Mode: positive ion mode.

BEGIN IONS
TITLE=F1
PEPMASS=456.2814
147.0756 8 C5H11N2O3+
215.1373 7
244.1284 100 C10H18N3O4+
245.1314 12
456.2779 14 C21H38N5O6+ (precursor)
END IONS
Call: Best ion formula, uncertain: C21H38N5O6+. (p = 0.81). tR 100 s.

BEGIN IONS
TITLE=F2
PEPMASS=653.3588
129.1023 12 C6H13N2O+
130.1021 1
169.1341 8 C9H17N2O+
187.1031 1
189.1200 1
197.1284 12 C10H17N2O2+
212.1040 1 C9H14N3O3+
213.1206 2
215.1394 1 C10H19N2O3+
226.1556 1 C11H20N3O2+
239.1562 1
240.1342 5 C11H18N3O3+
242.1497 1 C11H20N3O3+
244.0936 1
244.1289 11
245.0914 1
268.1645 1 C13H22N3O3+
286.1739 15
287.1750 3
325.2207 3
351.1652 6
368.1964 2
376.1808 3
411.2622 1
414.1543 1 C17H24N3O9+
414.2354 9
415.2270 2
415.2808 2
450.2504 1
465.2440 5
536.2804 2
536.3236 3
564.3104 6 C26H42N7O7+ (loss of C3H7NO2)
565.3188 1
651.2747 1
653.3616 100 C29H49N8O9+ (precursor)
END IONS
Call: C29H49N8O9+; most likely C29H48N8O9 as [M+H]+. No structure assigned. Likely class: Polypeptides. (p = 0.86). tR 101 s.

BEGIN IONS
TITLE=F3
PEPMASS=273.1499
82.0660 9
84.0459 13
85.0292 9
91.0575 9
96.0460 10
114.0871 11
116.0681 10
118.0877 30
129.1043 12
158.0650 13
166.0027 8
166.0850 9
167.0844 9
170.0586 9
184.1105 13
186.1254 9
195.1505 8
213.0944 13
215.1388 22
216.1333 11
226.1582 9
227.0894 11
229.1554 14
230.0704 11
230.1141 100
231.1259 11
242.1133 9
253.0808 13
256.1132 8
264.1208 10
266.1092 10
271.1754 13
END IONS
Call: Fragments with one fitting formula: 96.0460 C5H6NO+, 85.0292 C4H5O2+, 84.0459 C4H6NO+, 82.0660 C5H8N+. Formula: undetermined. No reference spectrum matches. tR 104 s.

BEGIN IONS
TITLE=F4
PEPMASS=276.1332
116.0714 4 C5H10NO2+
120.0602 4
120.0809 19 C8H10N+
186.0889 4
187.0781 4
231.1125 31 C13H15N2O2+ (loss of CH3NO)
259.1068 100 C14H15N2O3+ (loss of NH3)
260.1110 22
276.1321 27 C14H18N3O3+ (precursor)
END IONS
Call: Tentatively Cyclo(S-Phe-S-Gln), NC(=O)CCC1NC(=O)C(Cc2ccccc2)NC1=O or a related isomer (C14H17N3O3, [M+H]+). Likely class: Carboxylic acids and derivatives. (p = 0.63). tR 105 s.
Structure candidates for C14H17N3O3 [M+H]+, most likely first: Cyclo(S-Phe-S-Gln), NC(=O)CCC1NC(=O)C(Cc2ccccc2)NC1=O, p=63%; something else, p=37%

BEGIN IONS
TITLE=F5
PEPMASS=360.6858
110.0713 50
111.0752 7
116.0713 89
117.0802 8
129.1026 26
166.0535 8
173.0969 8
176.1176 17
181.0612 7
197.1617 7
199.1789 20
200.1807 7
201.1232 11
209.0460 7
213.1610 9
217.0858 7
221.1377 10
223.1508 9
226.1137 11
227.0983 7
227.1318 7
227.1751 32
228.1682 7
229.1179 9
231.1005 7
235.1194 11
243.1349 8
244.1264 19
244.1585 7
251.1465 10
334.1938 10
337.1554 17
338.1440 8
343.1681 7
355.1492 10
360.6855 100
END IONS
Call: Fragments with one fitting formula: 116.0713 C5H10NO2+. Formula: undetermined. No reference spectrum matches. tR 105 s.

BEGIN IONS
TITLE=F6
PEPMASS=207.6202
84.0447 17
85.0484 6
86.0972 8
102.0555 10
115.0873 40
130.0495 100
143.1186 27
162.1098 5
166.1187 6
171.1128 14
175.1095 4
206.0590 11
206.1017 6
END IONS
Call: Formula: undetermined. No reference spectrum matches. tR 106 s.

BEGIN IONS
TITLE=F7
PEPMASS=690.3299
187.1076 10 C8H15N2O3+
187.1438 3 C9H19N2O2+
189.0850 2
197.1253 4 C5H17N4O4+
198.1221 2
199.0711 2
201.1234 2 C9H17N2O3+
215.1022 6
215.1398 9 C10H19N2O3+
217.0766 3
227.0699 4
227.1074 2
229.1190 6
244.0936 10
244.1281 16
249.0716 2
262.1049 6
288.1555 3
312.1526 9
316.1487 3
330.1652 28
331.1693 5
344.1431 5
401.2408 9
414.2300 11
429.2302 7
445.1899 3
455.2162 3
459.2119 2
530.2776 2
540.2645 2
558.2755 8
559.2876 2
688.3146 6
688.4072 2
690.3291 100 C28H48N7O13+ (precursor)
END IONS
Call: C28H48N7O13+; most likely C28H47N7O13 as [M+H]+. No structure assigned. (p = 0.77). tR 108 s.

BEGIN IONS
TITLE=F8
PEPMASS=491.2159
171.0745 8 C7H11N2O3+
182.0425 25
183.0424 5
203.1004 5 C8H15N2O4+
217.0900 5 C10H17O3S+
229.1530 100 C11H21N2O3+
230.1515 10
244.1338 6
246.0432 7 C9H12NO5S+
259.1024 6
261.1194 4
263.0696 27
263.1093 8
264.0719 5
276.1359 5
427.2140 7
488.2485 5
489.2561 15
491.2123 45 C20H35N4O8S+ (precursor)
END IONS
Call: C20H35N4O8S+; most likely C20H34N4O8S as [M+H]+. No structure assigned. Likely class: Polypeptides. A better scan would help confirm this. (p = 0.89). tR 108 s.

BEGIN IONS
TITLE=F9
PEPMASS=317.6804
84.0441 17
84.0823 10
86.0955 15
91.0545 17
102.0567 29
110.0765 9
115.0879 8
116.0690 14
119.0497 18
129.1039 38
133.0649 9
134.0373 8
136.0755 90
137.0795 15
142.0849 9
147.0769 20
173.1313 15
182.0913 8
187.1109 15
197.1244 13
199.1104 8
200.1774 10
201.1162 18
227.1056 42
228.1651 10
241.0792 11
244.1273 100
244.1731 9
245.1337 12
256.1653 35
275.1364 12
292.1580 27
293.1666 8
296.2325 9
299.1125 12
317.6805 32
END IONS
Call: Fragments with one fitting formula: 116.0690 C5H10NO2+, 115.0879 C5H11N2O+, 102.0567 C4H8NO2+, 86.0955 C5H12N+, 84.0823 C5H10N+. Formula: undetermined. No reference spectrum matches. tR 108 s.

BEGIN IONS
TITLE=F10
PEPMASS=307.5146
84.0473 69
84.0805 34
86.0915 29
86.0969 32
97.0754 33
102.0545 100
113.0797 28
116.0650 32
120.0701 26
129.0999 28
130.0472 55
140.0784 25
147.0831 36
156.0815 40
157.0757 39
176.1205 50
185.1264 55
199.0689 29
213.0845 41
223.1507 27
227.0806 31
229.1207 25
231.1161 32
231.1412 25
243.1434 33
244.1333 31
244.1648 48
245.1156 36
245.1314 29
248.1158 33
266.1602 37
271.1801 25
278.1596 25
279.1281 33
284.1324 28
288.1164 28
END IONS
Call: Fragments with one fitting formula: 102.0545 C4H8NO2+, 86.0969 C5H12N+, 84.0805 C5H10N+. Formula: undetermined. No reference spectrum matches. tR 108 s.

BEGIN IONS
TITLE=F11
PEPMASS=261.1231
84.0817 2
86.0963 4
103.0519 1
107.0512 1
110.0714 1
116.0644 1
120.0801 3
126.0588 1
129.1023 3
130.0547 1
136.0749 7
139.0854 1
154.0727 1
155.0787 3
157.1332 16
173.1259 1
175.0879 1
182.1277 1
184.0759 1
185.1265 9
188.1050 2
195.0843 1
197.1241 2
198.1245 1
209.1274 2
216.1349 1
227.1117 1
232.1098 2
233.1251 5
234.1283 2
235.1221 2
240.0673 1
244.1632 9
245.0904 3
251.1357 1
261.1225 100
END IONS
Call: The ion is C14H17N2O3+. tR 109 s.

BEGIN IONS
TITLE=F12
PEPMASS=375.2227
86.0984 24
102.0564 7 C4H8NO2+
110.0519 7
116.0678 9
120.0671 9 C4H10NO3+
129.1023 19 C6H13N2O+
130.0486 10 C5H8NO3+
136.0677 12
148.0604 23 C5H10NO4+
171.1091 9
173.1253 17
175.1145 10
199.1793 45 C11H23N2O+
200.1837 6
201.1181 13
205.1186 24 C8H17N2O4+
211.1458 7 C11H19N2O2+
217.1334 13 C13H17N2O+
226.1168 8 C10H16N3O3+
226.1494 7
227.1743 61 C12H23N2O2+
229.1534 19 C11H21N2O3+
233.1005 9 C10H17O6+
233.1282 21 C13H17N2O2+
242.1751 7 C13H24NO3+
244.1299 10 C10H18N3O4+
244.1647 7 C11H22N3O3+
258.1488 8
261.1244 44 C14H17N2O3+
262.1351 18
270.1815 54 C13H24N3O3+
300.1573 8
323.1346 7
357.2168 8 C16H29N4O5+ (loss of H2O)
373.2098 14
375.2198 100 C16H31N4O6+ (precursor)
END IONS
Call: C16H31N4O6+; most likely C16H30N4O6 as [M+H]+. No structure assigned. (p = 0.89). tR 109 s.

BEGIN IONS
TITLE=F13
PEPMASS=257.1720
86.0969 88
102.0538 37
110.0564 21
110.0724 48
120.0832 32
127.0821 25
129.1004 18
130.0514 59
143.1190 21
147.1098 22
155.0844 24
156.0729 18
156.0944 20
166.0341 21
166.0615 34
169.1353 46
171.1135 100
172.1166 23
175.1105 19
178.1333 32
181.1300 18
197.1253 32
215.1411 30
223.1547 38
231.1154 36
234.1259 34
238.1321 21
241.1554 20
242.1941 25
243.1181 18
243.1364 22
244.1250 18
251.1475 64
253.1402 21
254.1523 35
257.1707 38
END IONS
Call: Fragments with one fitting formula: 169.1353 C9H17N2O+, 86.0969 C5H12N+. Formula: undetermined. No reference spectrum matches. tR 110 s.

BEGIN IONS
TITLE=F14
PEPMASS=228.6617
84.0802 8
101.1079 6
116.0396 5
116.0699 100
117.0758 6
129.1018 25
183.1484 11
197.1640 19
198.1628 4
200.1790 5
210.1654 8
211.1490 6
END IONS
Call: Formula: undetermined. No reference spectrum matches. tR 115 s.

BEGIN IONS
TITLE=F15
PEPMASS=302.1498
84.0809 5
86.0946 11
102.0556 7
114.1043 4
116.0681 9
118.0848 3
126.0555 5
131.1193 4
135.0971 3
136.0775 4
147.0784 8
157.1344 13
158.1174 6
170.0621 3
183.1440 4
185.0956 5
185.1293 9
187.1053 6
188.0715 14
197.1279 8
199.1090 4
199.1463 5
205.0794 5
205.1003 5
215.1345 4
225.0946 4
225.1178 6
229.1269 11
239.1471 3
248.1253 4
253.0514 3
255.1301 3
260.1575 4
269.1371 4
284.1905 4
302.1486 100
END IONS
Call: Best ion formula, uncertain: C16H20N3O3+. A better scan would help confirm this. tR 121 s.

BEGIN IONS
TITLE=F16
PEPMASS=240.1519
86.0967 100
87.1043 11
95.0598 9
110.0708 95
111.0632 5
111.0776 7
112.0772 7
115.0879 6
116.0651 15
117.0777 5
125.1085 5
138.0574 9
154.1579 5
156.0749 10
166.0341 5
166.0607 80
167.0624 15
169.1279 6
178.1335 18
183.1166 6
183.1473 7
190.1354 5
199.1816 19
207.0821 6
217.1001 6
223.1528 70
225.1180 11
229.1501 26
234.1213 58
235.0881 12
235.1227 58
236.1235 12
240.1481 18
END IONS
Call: Fragments with one fitting formula: 154.1579 C10H20N+, 125.1085 C7H13N2+, 86.0967 C5H12N+. Formula: undetermined. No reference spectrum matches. tR 123 s.

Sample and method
Sample origin: Staphylococcus epidermidis
Mass spectrometer: maXis
Medium: Tryptic Soy Broth
Setting: healthy human skin isolate
Material: bacterial culture supernatant extract
Extract: methanol
Data set: Staphylococcus healthy skin isolates
